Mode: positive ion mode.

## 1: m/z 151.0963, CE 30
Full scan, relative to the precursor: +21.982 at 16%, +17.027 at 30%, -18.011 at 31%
56.050	171
57.034	999	C3H5O+ loss of C3H10O3
75.044	813	C3H7O2+ loss of C3H8O2
89.060	466	C4H9O2+ loss of C2H6O2
93.069	231
94.040	338
105.069	219
107.085	227
110.035	286
131.021	193
Result: Likely formula C6H14O4 ([M+H]+, ion C6H15O4+). Eluted at 89 s.
Candidates for C6H14O4 [M+H]+, with the chance of each: Triethylene glycol, OCCOCCOCCO: 0.16; 1-methoxy-1-(methoxymethoxy)propan-1-ol, CCC(O)(OC)OCOC: 0.05; 3-(1-hydroxyethoxy)-3-methoxypropan-1-ol, COC(CCO)OC(C)O: 0.05; other: 0.74

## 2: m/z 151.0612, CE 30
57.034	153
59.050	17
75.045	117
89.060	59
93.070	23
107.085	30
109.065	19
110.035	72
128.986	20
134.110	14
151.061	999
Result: Best ion formula, uncertain: C6H7N4O+. The spectrum may be mixed. Eluted at 91 s.

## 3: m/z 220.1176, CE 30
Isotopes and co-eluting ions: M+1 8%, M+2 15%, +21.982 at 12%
72.045	70	C3H6NO+
74.060	627	C3H8NO+
75.064	270
84.045	242	C4H6NO+
90.055	999	C3H8NO2+
98.024	73	C4H4NO2+
103.075	69	C5H11O2+
116.034	134	C4H6NO3+
118.086	79	C5H12NO2+
124.076	123	C7H10NO+ loss of C2H8O4
130.050	297	C5H8NO3+ loss of C4H10O2
174.113	108	C8H16NO3+ loss of CH2O2
174.132	101
184.061	115
184.096	190	C9H14NO3+ loss of 2 H2O
202.107	256	C9H16NO4+ loss of H2O
205.159	101
220.118	323	C9H18NO5+ (precursor)
Result: Tentatively pantothenic acid, CC(C)(CO)C(O)C(=O)NCCC(=O)O (C9H17NO5, [M+H]+). Eluted at 91 s.
Candidates for C9H17NO5 [M+H]+, with the chance of each: pantothenic acid, CC(C)(CO)C(O)C(=O)NCCC(=O)O: 0.53; 3-[(2,4-dihydroxy-4-methylpentanoyl)amino]propanoic acid, CC(C)(O)CC(O)C(=O)NCCC(=O)O: 0.04; 4-(3-aminopropanoyloxy)-2-hydroxy-3,3-dimethylbutanoic acid, CC(C)(COC(=O)CCN)C(O)C(=O)O: 0.03; other: 0.40

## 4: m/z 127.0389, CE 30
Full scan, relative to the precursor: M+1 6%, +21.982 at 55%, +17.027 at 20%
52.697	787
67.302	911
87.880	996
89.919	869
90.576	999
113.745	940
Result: Best ion formula, uncertain: C6H7O3+. Another ion of the same compound would help confirm this. Much of the strong signal is not assigned to this ion. Eluted at 90 s.

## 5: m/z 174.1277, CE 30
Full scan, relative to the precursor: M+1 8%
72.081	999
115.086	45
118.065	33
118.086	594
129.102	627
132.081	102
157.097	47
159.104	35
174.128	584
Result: Ion formula C12H16N+; adduct and structure open. Eluted at 92 s.

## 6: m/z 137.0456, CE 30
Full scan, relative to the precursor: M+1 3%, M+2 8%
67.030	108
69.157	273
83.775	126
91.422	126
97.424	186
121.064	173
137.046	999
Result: Ion formula C5H5N4O+; adduct and structure open. This scan alone may not settle the call. Eluted at 92 s.

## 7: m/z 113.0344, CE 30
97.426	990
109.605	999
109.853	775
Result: Ion formula C4H5N2O2+; adduct and structure open. This scan alone may not settle the call. Much of the strong signal is not assigned to this ion. The spectrum may be mixed. Eluted at 89 s.

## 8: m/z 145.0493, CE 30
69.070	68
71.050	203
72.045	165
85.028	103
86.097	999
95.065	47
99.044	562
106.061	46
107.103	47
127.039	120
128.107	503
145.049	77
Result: Losses from the precursor: CH2O2 to 99.044. Small ions: 127.039 C6H7O3+, 99.044 C5H7O2+, 85.028 C4H5O2+, 72.045 C3H6NO+, 71.050 C4H7O+, 69.070 C5H9+. No formula scored well. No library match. The spectrum may be mixed. Eluted at 90 s.

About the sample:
Instrument: Thermo Scientific Q Exactive Plus
Repository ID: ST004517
